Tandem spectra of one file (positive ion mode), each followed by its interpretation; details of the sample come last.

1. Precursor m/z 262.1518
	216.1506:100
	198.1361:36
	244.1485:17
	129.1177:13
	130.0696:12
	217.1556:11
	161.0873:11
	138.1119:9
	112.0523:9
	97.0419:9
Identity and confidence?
Precursor loses CH2O2 + H2O to 198.1361. It comes off at 127 s.

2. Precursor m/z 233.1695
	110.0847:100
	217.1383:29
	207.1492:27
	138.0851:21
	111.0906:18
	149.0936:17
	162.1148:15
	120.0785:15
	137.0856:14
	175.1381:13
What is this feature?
Unknown. It comes off at 172 s.

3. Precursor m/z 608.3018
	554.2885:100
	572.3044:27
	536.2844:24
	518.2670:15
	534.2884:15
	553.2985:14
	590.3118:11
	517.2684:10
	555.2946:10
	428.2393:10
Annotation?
Formula candidates: C31H47NO9P+ 0.20. It comes off at 231 s.

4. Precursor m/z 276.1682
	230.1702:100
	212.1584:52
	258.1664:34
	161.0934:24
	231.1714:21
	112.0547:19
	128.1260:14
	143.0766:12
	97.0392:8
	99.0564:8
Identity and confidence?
Fragments with one fitting formula: 99.0564 C4H7N2O+. It comes off at 283 s.

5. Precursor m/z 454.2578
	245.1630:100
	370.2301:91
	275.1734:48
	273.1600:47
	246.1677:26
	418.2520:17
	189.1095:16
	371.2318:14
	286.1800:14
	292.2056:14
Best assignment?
Precursor loses C6H10O5 to 292.2056. It comes off at 330 s.

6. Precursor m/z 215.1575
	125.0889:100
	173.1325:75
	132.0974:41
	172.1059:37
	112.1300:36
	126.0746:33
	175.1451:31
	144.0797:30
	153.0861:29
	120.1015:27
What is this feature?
Unknown. It comes off at 497 s.

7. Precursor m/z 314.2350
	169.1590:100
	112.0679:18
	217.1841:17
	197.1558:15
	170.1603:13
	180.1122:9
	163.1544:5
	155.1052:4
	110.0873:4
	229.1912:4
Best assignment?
Formula candidates: C17H32NO4+ 0.22. Fragments with one fitting formula: 163.1544 C6H19N4O+. It comes off at 501 s.

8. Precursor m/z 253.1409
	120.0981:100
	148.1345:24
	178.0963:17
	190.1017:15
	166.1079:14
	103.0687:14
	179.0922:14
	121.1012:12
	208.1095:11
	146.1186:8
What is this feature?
Fragments with one fitting formula: 148.1345 C7H18NO2+. It comes off at 502 s.

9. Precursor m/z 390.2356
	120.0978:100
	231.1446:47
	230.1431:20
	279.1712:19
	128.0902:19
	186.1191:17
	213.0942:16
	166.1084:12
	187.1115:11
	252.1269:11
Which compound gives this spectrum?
Unassigned. It comes off at 586 s.

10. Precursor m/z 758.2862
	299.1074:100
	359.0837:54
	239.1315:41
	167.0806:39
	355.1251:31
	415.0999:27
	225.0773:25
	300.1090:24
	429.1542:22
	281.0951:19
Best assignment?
Formula candidates: C34H48NO18+ 0.36. It comes off at 805 s.

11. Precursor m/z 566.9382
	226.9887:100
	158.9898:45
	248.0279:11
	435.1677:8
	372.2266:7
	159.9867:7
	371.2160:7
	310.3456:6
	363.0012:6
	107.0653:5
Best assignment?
Reads as inorganic or metal-containing ion. A better scan would help confirm this. It comes off at 845 s.

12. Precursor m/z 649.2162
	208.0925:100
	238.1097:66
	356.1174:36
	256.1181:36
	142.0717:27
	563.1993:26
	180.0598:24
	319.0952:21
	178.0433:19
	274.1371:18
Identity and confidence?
No confident match or formula. It comes off at 877 s.

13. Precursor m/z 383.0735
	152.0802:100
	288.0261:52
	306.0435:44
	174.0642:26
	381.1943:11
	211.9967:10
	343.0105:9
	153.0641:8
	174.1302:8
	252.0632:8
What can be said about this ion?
Formula candidates: C15H15N2O10+ 0.14. It comes off at 975 s.

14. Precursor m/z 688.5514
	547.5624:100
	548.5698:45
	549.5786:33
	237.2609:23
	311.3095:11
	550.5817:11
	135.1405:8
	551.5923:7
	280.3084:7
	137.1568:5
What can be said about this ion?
Reads as inorganic or metal-containing ion. A better scan would help confirm this. It comes off at 1174 s.

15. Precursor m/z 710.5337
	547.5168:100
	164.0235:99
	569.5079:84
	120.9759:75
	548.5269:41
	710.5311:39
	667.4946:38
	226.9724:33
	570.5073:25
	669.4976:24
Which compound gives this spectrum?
Formula candidates: C37H77NO9P+ 0.19. It comes off at 1225 s.

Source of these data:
Study organism: Colostethus panamansis
Instrument: maXis
This injection: extract: ethyl acetate; setting: dorsal skin; medium: R2A broth
Title: 3D molecular cartography of the Panamanian rocket frog Colostethus panamansis (Dendrobatidae)
MassIVE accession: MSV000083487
